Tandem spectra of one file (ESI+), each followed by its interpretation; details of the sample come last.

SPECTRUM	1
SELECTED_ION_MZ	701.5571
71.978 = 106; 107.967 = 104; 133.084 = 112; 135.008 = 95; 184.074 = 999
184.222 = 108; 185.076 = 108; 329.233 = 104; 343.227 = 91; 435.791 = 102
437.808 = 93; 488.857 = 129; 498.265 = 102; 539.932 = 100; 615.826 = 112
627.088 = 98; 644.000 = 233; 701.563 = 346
A weak lead: SM 34:2;O2, C39H77N2O6P, [M+H]+. Eluted at 10.9 min.

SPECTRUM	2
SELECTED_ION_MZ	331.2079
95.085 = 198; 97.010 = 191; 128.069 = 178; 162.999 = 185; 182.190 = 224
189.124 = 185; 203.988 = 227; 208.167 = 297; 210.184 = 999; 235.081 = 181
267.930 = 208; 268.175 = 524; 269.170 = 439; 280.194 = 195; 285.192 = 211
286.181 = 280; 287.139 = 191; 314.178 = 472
Formula candidates: C16H31N2O3S+ 0.10. Losses from the precursor: NH3 to 314.178. Eluted at 5.2 min.

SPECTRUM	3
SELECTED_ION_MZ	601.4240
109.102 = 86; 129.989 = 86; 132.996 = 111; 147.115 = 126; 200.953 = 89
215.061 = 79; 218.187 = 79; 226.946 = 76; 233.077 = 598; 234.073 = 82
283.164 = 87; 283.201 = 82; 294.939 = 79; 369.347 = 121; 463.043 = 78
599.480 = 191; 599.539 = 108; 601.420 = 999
Fragments with one fitting formula: 109.102 C8H13+. Eluted at 14.4 min.

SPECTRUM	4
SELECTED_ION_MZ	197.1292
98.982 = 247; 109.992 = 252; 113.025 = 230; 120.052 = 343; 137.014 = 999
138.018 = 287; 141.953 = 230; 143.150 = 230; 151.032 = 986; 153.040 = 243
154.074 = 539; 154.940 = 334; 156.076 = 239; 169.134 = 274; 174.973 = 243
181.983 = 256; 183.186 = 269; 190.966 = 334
Losses from the precursor: CO to 169.134. Eluted at 0.6 min.

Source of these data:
Organism or sample type: Veillonella sp. 6127
Acquired on: maXis
Material: biofilm extract
Data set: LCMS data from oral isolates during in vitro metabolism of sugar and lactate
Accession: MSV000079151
